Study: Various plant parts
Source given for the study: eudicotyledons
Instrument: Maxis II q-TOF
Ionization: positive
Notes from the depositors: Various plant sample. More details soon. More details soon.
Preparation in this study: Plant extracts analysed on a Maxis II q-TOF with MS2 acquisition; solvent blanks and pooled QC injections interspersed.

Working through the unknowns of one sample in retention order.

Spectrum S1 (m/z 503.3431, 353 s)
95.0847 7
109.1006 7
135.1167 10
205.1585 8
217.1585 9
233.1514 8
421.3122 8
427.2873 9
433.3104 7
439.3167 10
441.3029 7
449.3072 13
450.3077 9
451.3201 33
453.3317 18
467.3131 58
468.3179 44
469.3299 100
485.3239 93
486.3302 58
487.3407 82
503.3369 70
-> Neutral losses: 3 H2O to 449.3072. Small ions: 109.1006 C8H13+, 95.0847 C7H11+.

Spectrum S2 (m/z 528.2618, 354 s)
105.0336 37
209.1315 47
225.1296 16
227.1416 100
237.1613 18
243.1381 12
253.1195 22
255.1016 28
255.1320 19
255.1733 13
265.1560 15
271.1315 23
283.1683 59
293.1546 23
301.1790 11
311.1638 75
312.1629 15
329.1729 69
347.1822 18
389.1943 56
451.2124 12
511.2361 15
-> Ion formula probably C29H38NO8+. Confidence 0.62.
Peak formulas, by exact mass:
  451.2124: C27H31O6+ (C2H7NO2 lost)
  389.1943: C22H29O6+ (C7H9NO2 lost)
  329.1729: C20H25O4+ (C9H13NO4 lost)
  311.1638: C20H23O3+
  301.1790: C19H25O3+
  293.1546: C20H21O2+
  283.1683: C19H23O2+
  271.1315: C17H19O3+
  255.1733: C18H23O+
  255.1016: C16H15O3+
  243.1381: C16H19O2+
  227.1416: C16H19O+
  209.1315: C16H17+
  105.0336: C7H5O+

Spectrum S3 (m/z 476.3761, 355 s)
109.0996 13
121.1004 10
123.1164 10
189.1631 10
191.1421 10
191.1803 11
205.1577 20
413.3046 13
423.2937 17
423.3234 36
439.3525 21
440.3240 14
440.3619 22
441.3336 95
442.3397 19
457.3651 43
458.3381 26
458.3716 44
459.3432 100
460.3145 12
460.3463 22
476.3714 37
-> Ion C29H50NO4+, likely [M+NH4]+ of C29H46O4; structure open.

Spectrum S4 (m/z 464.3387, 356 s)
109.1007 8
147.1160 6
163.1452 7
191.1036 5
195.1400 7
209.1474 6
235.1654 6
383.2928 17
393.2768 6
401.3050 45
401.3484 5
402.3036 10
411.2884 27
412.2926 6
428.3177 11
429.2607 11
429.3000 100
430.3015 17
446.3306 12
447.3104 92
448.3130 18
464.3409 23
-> Ion C27H46NO5+, likely [M+NH4]+ of C27H42O5; structure open. Confidence 0.86.
Peak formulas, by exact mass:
  464.3409: precursor
  447.3104: C27H43O5+ (NH3 lost)
  429.3000: C27H41O4+ (H2O + NH3 lost)
  428.3177: C27H42NO3+ (2 H2O lost)
  411.2884: C27H39O3+ (2 H2O + NH3 lost)
  401.3050: C26H41O3+ (CH5NO2 lost)
  393.2768: C27H37O2+ (H9NO3 lost)
  383.2928: C26H39O2+ (CH7NO3 lost)
  147.1160: C11H15+
  109.1007: C8H13+

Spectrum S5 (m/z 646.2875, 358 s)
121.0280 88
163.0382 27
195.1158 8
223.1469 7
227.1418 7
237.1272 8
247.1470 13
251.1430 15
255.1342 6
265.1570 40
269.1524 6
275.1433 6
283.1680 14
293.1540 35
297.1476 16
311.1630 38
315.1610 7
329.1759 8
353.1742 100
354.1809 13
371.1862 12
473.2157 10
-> Ion formula probably C33H44NO12+. Confidence 0.81.
Peak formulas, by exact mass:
  473.2157: C26H33O8+ (C7H11NO4 lost)
  371.1862: C22H27O5+
  354.1809: C22H26O4+•
  353.1742: C22H25O4+
  329.1759: C20H25O4+
  311.1630: C20H23O3+
  297.1476: C19H21O3+
  293.1540: C20H21O2+
  283.1680: C19H23O2+
  275.1433: C20H19O+
  269.1524: C18H21O2+
  251.1430: C18H19O+
  247.1470: C19H19+
  237.1272: C17H17O+
  227.1418: C16H19O+
  223.1469: C17H19+
  195.1158: C15H15+
  163.0382: C9H7O3+
  121.0280: C7H5O2+

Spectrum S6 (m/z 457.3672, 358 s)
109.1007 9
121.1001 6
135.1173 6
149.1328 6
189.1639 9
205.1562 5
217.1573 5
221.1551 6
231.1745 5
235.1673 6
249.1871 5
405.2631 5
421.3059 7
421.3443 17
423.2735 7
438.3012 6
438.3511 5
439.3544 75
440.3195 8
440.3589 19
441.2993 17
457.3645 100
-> Ion C30H49O3+, likely [M+H]+ of C30H48O3; structure open. This scan alone may not settle the call. Confidence 0.78.
Peak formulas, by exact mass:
  457.3645: precursor
  439.3544: C30H47O2+ (H2O lost)
  421.3443: C30H45O+ (2 H2O lost)
  231.1745: C16H23O+
  109.1007: C8H13+

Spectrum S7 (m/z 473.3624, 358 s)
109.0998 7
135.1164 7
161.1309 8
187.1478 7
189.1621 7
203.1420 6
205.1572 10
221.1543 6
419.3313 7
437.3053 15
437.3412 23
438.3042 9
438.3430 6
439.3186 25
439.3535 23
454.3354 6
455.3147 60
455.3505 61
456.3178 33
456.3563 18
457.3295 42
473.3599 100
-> Ion formula C30H49O4+; adduct and structure open. This scan alone may not settle the call.

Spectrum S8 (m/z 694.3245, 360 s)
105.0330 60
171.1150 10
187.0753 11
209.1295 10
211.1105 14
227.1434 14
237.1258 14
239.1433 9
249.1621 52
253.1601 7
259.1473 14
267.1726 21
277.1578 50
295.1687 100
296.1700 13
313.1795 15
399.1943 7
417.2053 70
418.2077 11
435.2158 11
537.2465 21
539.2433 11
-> Ion C38H48NO11+, likely [M+NH4]+ of C38H44O11; structure open. Confidence 0.79.
Peak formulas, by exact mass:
  537.2465: C31H37O8+ (C7H11NO3 lost)
  435.2158: C27H31O5+
  417.2053: C27H29O4+
  399.1943: C27H27O3+
  313.1795: C20H25O3+
  295.1687: C20H23O2+
  277.1578: C20H21O+
  259.1473: C20H19+
  253.1601: C18H21O+
  239.1433: C17H19O+
  227.1434: C16H19O+
  211.1105: C15H15O+
  187.0753: C12H11O2+
  105.0330: C7H5O+
Ranked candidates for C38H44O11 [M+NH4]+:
  orthosiphol B, C=CC1(C)CC(OC(=O)c2ccccc2)C2C(O)(C1=O)C(OC(C)=O)CC1C(C)(C)C(OC(C)=O)C(O)C(OC(=O)c3ccccc3)C12C: 0.15
  orthosiphol A, C=CC1(C)CC(OC(=O)c2ccccc2)C2C(O)(C1=O)C(OC(C)=O)CC1C(C)(C)C(O)C(OC(C)=O)C(OC(=O)c3ccccc3)C12C: 0.10
  C=CC1(C)CC(OC(=O)c2ccccc2)C2C(O)(C1=O)C(OC(C)=O)CC1C(C)(C)C(O)C(OC(=O)c3ccccc3)C(OC(C)=O)C12C: 0.05
  something else: 0.70
